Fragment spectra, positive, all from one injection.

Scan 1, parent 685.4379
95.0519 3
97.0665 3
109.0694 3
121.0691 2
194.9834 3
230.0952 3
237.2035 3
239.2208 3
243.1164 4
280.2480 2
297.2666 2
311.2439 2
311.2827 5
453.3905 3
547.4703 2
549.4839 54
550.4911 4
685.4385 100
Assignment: Tentative composition C42H63NaO4P+. This ion alone may not settle the call. Retention 7.0 min.

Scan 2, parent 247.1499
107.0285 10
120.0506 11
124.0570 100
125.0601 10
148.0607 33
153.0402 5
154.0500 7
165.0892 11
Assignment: Unassigned. Retention 7.0 min.

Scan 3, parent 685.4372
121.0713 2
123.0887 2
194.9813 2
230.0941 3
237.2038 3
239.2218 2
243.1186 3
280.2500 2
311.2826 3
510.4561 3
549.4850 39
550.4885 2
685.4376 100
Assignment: Composition C42H63NaO4P+; not identified further. This ion alone may not settle the call. Retention 7.0 min.

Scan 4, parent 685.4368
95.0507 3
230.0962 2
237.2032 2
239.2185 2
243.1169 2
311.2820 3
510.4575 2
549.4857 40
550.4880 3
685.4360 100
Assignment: Composition C42H63NaO4P+; not identified further. This ion alone may not settle the call. Retention 7.0 min.

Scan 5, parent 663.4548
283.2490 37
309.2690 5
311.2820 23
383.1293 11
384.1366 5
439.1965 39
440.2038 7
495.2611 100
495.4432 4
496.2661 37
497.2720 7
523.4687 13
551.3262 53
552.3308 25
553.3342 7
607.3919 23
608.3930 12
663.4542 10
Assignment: Composition C42H64O4P+; not identified further. This scan alone may not settle the call. Retention 7.0 min.

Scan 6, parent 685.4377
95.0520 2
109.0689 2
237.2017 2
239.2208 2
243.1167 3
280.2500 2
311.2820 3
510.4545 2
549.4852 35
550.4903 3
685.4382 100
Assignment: Tentative composition C37H67O7P2+. This scan alone may not settle the call. Retention 7.0 min.

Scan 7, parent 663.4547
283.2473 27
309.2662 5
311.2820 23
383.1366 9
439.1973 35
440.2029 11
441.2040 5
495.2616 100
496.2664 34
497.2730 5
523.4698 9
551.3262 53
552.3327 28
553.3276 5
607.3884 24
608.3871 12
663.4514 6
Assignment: Composition C42H64O4P+; not identified further. This scan alone may not settle the call. Retention 7.1 min.

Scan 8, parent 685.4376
109.0683 1
111.0867 1
135.0871 1
149.1064 2
219.1919 1
230.0960 2
239.2176 2
243.1196 1
280.2466 1
297.2672 1
311.2818 2
549.4859 25 C35H65O4+ loss of C2H2O3P2
550.4885 2
682.6354 1
685.4368 100 precursor
Assignment: Tentative composition C37H67O7P2+. This scan alone may not settle the call. Retention 7.1 min.

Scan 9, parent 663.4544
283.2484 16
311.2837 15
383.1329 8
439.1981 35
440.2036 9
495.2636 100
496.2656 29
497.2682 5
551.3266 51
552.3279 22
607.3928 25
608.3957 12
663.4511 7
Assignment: Composition C42H64O4P+; not identified further. This scan alone may not settle the call. Retention 7.2 min.

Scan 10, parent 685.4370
230.0974 1
297.2624 1
311.2792 1
356.2094 1
510.4578 1
549.4865 7 C35H65O4+ loss of C2H2O3P2
550.4893 1
685.4373 100 precursor
Assignment: Tentative composition C37H67O7P2+. This scan alone may not settle the call. Retention 7.3 min.

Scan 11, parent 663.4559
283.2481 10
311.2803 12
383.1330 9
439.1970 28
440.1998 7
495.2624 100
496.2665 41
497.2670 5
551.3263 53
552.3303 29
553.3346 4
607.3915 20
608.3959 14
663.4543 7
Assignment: Composition C42H64O4P+; not identified further. This scan alone may not settle the call. Retention 7.3 min.

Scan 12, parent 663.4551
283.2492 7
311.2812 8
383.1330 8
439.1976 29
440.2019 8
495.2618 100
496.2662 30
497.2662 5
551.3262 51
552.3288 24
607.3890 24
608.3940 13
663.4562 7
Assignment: Composition C42H64O4P+; not identified further. This scan alone may not settle the call. Retention 7.3 min.

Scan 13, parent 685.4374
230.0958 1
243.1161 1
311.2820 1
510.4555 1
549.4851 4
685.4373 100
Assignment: Tentative composition C37H67O7P2+. This scan alone may not settle the call. Retention 7.3 min.

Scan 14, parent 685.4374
311.2789 1
356.2131 1 C26H28O+•
549.4882 4 C35H65O4+ loss of C2H2O3P2
553.3268 1
685.4366 100 precursor
Assignment: Tentative composition C37H67O7P2+. This scan alone may not settle the call. Retention 7.3 min.

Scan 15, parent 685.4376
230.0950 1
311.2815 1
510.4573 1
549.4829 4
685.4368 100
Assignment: Tentative composition C37H67O7P2+. This scan alone may not settle the call. Retention 7.4 min.

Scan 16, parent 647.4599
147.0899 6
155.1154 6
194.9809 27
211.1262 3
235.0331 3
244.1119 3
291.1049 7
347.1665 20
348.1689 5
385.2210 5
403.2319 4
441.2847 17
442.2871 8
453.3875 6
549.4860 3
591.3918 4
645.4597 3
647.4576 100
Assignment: Composition C42H64O3P+; not identified further. This scan alone may not settle the call. Retention 7.6 min.

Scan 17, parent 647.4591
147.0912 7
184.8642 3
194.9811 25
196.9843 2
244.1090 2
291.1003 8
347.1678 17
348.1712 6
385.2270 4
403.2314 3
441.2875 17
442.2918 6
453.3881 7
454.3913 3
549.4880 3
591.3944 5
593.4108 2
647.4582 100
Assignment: Composition C42H64O3P+; not identified further. This scan alone may not settle the call. Retention 7.6 min.

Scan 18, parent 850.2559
149.0181 8
167.0329 7
223.0449 22 C7H11O8+
281.0354 13 C5H13O13+
284.9972 18 C6H7NO12+•
299.0477 42
300.0508 8
355.0602 100
356.0605 35 C14H14NO10+
357.0609 26 C18H13O8+
359.0204 38
360.0174 17 C9H12O15+•
361.0124 9
371.0926 33 C23H15O5+
372.0902 12
429.0805 17 C21H17O10+
430.0826 15 C13H20NO15+
445.1151 10 C25H19NO7+•
Assignment: Tentative composition C42H44NO18+. This ion alone may not settle the call. Retention 7.7 min.

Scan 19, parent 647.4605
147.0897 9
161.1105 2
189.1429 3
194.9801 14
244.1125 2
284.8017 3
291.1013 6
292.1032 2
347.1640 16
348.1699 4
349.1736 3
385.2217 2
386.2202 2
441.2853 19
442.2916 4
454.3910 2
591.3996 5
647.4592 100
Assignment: Composition C42H64O3P+; not identified further. This scan alone may not settle the call. Retention 7.7 min.

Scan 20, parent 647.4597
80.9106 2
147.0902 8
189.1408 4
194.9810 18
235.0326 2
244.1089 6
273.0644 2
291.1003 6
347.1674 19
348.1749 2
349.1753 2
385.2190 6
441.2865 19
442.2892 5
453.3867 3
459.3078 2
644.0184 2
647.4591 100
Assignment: Composition C42H64O3P+; not identified further. This scan alone may not settle the call. Retention 7.7 min.

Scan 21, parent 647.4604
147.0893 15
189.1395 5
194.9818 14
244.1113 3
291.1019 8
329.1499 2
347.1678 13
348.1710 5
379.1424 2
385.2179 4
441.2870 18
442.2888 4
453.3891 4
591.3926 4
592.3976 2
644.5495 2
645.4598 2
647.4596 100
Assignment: Composition C42H64O3P+; not identified further. This scan alone may not settle the call. Retention 7.7 min.

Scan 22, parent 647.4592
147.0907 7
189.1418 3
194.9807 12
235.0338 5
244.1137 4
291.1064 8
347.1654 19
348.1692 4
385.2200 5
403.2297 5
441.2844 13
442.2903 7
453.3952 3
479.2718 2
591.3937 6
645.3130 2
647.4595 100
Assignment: Composition C42H64O3P+; not identified further. This scan alone may not settle the call. Retention 7.7 min.

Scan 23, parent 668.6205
175.0107 5
198.9565 6
283.2496 100
284.2542 17
309.2715 8
311.2815 93
312.2890 24 C19H38NO2+
666.6026 7
668.6169 29 precursor
Assignment: Tentative composition C41H82NO5+. The call may need more than this one scan. Retention 8.1 min.

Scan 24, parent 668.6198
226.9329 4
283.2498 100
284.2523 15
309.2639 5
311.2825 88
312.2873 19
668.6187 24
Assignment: Tentative composition C41H82NO5+. The call may need more than this one scan. Retention 8.1 min.

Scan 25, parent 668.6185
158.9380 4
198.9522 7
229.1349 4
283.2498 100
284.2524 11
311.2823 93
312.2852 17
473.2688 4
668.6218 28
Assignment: Ranked ion formulas (unconfirmed): C41H82NO5+, score 0.23. Retention 8.1 min.

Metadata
Organism: Staphylococcus sp.
Mass spectrometer: impact HD
Preparation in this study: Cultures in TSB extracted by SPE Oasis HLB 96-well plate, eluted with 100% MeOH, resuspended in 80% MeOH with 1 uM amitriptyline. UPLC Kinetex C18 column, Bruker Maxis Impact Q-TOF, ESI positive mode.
Sample metadata: material: culture extract of skin isolate; medium: TSB; extract: SPE HLB, 100% MeOH elution; setting: human skin isolate
Study: Human Skin Microbiome Isolates
